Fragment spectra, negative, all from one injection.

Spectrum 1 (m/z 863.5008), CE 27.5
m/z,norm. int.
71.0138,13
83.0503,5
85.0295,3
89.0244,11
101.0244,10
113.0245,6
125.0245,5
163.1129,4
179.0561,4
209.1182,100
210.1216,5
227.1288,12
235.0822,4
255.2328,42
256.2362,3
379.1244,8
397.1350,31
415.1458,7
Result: Tentative composition C43H75O17-. (p = 0.62).

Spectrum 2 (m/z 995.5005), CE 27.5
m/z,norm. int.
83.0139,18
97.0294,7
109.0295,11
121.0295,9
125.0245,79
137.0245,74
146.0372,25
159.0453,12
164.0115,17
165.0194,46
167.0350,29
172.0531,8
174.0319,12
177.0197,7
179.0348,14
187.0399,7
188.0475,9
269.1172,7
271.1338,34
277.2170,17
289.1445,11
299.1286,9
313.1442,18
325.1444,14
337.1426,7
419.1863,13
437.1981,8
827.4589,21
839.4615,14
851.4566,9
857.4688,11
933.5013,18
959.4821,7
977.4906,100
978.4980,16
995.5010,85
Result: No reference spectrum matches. No formula scored well. Mass differences fit H2O to 977.4906. By mass alone: 125.0245 C6H5O3-, 109.0295 C6H5O2-, 97.0294 C5H5O2-, 83.0139 C4H3O2-.

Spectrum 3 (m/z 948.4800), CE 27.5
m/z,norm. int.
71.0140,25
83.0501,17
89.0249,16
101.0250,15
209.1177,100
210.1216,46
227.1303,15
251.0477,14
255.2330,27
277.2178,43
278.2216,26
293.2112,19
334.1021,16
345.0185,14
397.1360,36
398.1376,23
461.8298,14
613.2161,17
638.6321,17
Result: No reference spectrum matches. No formula scored well. By mass alone: 101.0250 C4H5O3-, 89.0249 C3H5O3-, 83.0501 C5H7O-, 71.0140 C3H3O2-. Possible markers: 89.0249 (lactate).

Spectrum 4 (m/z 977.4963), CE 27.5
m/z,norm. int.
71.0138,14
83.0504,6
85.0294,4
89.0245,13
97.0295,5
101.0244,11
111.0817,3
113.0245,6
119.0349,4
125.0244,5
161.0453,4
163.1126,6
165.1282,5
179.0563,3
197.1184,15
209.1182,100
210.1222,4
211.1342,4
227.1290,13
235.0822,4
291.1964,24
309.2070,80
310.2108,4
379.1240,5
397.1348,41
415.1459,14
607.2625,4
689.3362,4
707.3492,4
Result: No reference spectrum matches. No formula scored well. By mass alone: 113.0245 C5H5O3-, 101.0244 C4H5O3-, 89.0245 C3H5O3-, 83.0504 C5H7O-, 71.0138 C3H3O2-.

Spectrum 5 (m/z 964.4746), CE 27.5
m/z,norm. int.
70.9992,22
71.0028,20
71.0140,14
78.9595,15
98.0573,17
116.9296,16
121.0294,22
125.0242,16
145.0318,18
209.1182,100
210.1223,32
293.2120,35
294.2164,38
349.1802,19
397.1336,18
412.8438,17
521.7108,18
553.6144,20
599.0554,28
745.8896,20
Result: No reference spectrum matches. No formula scored well. By mass alone: 125.0242 C6H5O3-, 121.0294 C7H5O2-, 71.0140 C3H3O2-.

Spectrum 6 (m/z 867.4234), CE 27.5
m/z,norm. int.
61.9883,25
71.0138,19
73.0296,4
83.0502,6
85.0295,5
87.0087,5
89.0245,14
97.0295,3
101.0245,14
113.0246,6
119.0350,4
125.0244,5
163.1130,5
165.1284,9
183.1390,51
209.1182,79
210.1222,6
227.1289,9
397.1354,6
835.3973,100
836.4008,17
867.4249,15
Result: Tentative composition C40H67O20-. (p = 0.81).

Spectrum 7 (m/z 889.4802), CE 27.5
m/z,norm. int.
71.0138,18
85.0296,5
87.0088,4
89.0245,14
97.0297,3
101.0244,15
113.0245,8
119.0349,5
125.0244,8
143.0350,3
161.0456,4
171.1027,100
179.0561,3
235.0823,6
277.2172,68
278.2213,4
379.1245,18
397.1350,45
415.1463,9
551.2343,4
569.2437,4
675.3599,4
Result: Tentative composition C44H73O18-. (p = 0.64).

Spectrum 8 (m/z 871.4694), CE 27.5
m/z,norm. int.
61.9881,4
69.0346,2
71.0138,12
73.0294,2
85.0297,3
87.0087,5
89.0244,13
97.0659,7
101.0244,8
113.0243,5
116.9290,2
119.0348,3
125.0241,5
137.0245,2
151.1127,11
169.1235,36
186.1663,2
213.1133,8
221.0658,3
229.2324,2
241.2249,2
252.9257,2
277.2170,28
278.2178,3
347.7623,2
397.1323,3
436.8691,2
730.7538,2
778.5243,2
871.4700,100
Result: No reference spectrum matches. No formula scored well. By mass alone: 169.1235 C10H17O2-, 151.1127 C10H15O-, 101.0244 C4H5O3-, 89.0244 C3H5O3-, 71.0138 C3H3O2-. Possible markers: 89.0244 (lactate).

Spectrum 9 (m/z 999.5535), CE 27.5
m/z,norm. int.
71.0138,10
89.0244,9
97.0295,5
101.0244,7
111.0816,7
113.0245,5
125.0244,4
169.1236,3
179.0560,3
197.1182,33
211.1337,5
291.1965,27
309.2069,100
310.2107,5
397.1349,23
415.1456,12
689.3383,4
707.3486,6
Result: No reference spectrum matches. No formula scored well. By mass alone: 111.0816 C7H11O-, 101.0244 C4H5O3-, 89.0244 C3H5O3-, 71.0138 C3H3O2-.

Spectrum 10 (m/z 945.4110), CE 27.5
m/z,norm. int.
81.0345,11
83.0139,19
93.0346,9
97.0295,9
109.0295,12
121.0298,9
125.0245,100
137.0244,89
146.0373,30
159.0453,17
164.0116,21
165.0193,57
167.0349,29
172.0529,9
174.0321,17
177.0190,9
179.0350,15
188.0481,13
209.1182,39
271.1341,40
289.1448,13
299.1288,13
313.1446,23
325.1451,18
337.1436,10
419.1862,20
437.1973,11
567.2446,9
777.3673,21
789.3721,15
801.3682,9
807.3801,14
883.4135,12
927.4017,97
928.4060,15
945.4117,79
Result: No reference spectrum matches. No formula scored well. Mass differences fit H2O to 927.4017. By mass alone: 165.0193 C8H5O4-, 125.0245 C6H5O3-, 109.0295 C6H5O2-, 83.0139 C4H3O2-, 81.0345 C5H5O-.

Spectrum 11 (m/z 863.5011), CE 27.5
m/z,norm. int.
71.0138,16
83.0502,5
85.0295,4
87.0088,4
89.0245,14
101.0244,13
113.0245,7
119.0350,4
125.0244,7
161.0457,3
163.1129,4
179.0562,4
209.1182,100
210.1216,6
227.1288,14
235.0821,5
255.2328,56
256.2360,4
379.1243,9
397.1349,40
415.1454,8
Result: Tentative composition C43H75O17-. (p = 0.62).

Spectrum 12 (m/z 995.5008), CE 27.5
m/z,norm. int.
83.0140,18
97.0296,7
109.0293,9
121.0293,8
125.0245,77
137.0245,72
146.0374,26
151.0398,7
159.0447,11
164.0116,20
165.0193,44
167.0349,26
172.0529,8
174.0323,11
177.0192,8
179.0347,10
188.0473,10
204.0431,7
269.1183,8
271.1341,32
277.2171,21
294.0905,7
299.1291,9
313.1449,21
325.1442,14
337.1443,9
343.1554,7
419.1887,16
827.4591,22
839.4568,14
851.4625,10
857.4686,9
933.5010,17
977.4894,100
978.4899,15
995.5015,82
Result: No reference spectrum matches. No formula scored well. Mass differences fit H2O to 977.4894. By mass alone: 151.0398 C8H7O3-, 125.0245 C6H5O3-, 121.0293 C7H5O2-, 109.0293 C6H5O2-, 83.0140 C4H3O2-.

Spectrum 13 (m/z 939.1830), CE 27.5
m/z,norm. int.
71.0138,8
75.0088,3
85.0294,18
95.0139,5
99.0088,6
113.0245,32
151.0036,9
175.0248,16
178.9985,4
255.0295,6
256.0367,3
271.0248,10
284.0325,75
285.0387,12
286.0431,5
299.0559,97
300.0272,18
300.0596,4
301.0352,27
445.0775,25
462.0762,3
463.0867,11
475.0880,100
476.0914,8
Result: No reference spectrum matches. No formula scored well. By mass alone: 113.0245 C5H5O3-, 99.0088 C4H3O3-, 95.0139 C5H3O2-, 85.0294 C4H5O2-, 71.0138 C3H3O2-. Possible markers: 113.0245 (hexuronic acid or hexose fragment).

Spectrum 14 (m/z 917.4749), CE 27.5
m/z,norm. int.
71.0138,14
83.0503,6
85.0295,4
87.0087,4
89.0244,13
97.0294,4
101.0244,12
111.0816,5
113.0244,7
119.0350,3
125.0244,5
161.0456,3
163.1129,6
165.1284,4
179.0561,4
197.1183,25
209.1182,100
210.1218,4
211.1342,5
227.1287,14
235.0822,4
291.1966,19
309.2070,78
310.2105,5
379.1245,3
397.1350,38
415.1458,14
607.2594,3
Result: Tentative composition C45H73O19-. (p = 0.63).

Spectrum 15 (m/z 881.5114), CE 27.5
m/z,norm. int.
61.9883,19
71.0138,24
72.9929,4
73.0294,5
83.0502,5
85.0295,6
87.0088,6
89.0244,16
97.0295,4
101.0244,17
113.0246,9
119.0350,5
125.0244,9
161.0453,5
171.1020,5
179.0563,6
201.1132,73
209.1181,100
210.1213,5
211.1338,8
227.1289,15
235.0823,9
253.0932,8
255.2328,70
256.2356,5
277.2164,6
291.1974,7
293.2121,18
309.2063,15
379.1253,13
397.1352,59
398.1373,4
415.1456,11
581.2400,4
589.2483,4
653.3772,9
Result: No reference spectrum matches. No formula scored well. By mass alone: 125.0244 C6H5O3-, 113.0246 C5H5O3-, 101.0244 C4H5O3-, 89.0244 C3H5O3-, 71.0138 C3H3O2-. Possible markers: 89.0244 (lactate).

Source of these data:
Study organism: Biancaea decapetala
Mass spectrometer: Q Exactive
Study: Reference metabolome of Biancaea decapetala, several tissues, redundant spectra removed
